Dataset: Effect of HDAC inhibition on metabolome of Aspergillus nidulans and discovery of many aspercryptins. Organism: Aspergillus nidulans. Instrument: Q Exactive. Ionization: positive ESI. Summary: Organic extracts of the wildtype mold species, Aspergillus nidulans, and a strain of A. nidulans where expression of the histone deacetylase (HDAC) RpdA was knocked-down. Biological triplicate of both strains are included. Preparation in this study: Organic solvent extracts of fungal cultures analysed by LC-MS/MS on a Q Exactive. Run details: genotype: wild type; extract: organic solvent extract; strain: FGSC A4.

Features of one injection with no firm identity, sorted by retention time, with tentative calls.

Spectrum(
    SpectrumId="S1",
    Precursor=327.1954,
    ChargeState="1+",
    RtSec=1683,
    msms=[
    (59.050, 34, "C3H7O+"),
    (98.985, 86),
    (117.091, 26, "C6H13O2+"),
    (164.107, 12),
    (174.992, 30),
    (183.117, 15, "C14H15+"),
    (187.112, 15, "C13H15O+"),
    (221.133, 12, "C17H17+"),
    (225.127, 14, "C16H17O+"),
    (237.127, 12, "C17H17O+ (loss of C4H10O2)"),
    (253.159, 21, "C18H21O+ (loss of C3H6O2)"),
    (263.180, 12, "C20H23+ (loss of CH2O2 + H2O)"),
    (267.174, 27, "C19H23O+ (loss of C2H4O2)"),
    (281.190, 24, "C20H25O+ (loss of CH2O2)"),
    (283.169, 17, "C19H23O2+ (loss of C2H4O)"),
    (291.174, 33, "C21H23O+ (loss of 2 H2O)"),
    (309.185, 67, "C21H25O2+ (loss of H2O)"),
    (327.195, 100, "C21H27O3+ precursor")
]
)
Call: Tentative composition C21H27O3+.

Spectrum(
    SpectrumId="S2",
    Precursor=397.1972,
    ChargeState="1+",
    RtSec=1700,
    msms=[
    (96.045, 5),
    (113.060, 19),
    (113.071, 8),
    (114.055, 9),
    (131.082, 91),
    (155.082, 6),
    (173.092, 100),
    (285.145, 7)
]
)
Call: Candidate ion formulas, none certain: C19H29N2O7+ (score 0.74, explains 92%). If C19H29N2O7+: fragment formulas: 285.145 C13H21N2O5+, 173.092 C7H13N2O3+, 155.082 C7H11N2O2+, 131.082 C5H11N2O2+, 114.055 C5H8NO2+, 113.071 C5H9N2O+, 113.060 C6H9O2+, 96.045 C5H6NO+. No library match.

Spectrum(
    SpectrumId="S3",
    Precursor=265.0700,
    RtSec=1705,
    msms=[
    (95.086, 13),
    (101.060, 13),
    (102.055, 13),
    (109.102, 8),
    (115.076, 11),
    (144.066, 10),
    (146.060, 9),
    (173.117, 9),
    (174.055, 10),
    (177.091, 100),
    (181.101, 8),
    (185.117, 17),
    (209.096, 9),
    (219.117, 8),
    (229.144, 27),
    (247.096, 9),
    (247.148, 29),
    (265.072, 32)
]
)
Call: By mass alone: 144.066 C6H10NO3+, 115.076 C6H11O2+, 109.102 C8H13+, 102.055 C4H8NO2+, 101.060 C5H9O2+, 95.086 C7H11+. Formula: undetermined. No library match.

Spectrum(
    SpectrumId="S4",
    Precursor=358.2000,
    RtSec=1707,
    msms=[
    (91.055, 62, "C7H7+"),
    (115.039, 57, "C5H7O3+"),
    (149.023, 53, "C8H5O3+"),
    (225.127, 33, "C16H17O+"),
    (235.148, 32, "C18H19+"),
    (239.143, 25, "C17H19O+"),
    (250.188, 64),
    (251.143, 30, "C18H19O+"),
    (253.158, 46, "C18H21O+"),
    (267.174, 30, "C19H23O+ (loss of C2H5NO3)"),
    (271.169, 39, "C18H23O2+ (loss of C3H5NO2)"),
    (281.153, 27, "C19H21O2+ (loss of C2H7NO2)"),
    (285.185, 79, "C19H25O2+ (loss of C2H3NO2)"),
    (297.185, 55, "C20H25O2+ (loss of CH3NO2)"),
    (313.179, 31, "C20H25O3+ (loss of CH3NO)"),
    (323.200, 37),
    (339.195, 26),
    (341.211, 100)
]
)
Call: Ion C21H28NO4+, likely [M+NH4]+ of C21H24O4; structure open. This scan alone may not settle the call.

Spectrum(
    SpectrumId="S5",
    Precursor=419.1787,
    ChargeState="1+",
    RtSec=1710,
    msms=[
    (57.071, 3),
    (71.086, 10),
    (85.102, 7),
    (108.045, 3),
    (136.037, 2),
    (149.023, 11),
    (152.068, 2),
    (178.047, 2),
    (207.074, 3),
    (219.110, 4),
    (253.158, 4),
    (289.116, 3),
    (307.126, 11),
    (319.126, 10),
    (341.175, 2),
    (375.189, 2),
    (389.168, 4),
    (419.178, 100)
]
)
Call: Precursor loses CH2O to 389.168, CO2 to 375.189. By mass alone: 108.045 C6H6NO+, 85.102 C6H13+, 71.086 C5H11+, 57.071 C4H9+. Candidate ion formulas, none certain: C19H28N2NaO7+ (score 0.26, explains 100%). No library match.

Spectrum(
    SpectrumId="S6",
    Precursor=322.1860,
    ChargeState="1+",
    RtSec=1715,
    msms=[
    (59.050, 6, "C3H7O+"),
    (127.076, 26, "C7H11O2+"),
    (149.023, 15, "C8H5O3+"),
    (157.050, 100, "C7H9O4+"),
    (161.096, 8, "C11H13O+"),
    (171.138, 6, "C10H19O2+"),
    (178.048, 9),
    (203.091, 48, "C9H15O5+"),
    (233.045, 6),
    (241.159, 9),
    (251.143, 8),
    (262.097, 18),
    (269.154, 8),
    (288.076, 6),
    (303.160, 9),
    (305.104, 6),
    (305.189, 8),
    (322.189, 6, "C14H28NO7+ precursor")
]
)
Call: Ion C14H28NO7+, likely [M+NH4]+ of C14H24O7; structure open.

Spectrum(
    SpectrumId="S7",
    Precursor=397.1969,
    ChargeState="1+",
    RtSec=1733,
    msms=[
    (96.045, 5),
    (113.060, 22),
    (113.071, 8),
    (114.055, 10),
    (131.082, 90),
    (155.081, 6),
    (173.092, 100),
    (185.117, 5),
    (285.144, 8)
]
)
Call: Candidate ion formulas, none certain: C19H29N2O7+ (score 0.70, explains 95%). If C19H29N2O7+: peaks explained: 285.144 C13H21N2O5+, 185.117 C10H17O3+, 173.092 C7H13N2O3+, 155.081 C7H11N2O2+, 131.082 C5H11N2O2+, 114.055 C5H8NO2+, 113.071 C5H9N2O+, 113.060 C6H9O2+, 96.045 C5H6NO+. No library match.

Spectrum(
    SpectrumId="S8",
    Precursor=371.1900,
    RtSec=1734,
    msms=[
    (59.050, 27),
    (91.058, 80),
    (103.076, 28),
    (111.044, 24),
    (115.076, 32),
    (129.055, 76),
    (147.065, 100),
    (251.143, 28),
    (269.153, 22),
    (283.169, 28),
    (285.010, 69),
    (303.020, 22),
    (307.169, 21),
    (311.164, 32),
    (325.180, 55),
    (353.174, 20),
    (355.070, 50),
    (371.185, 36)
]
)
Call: Reads as metal adduct ion.
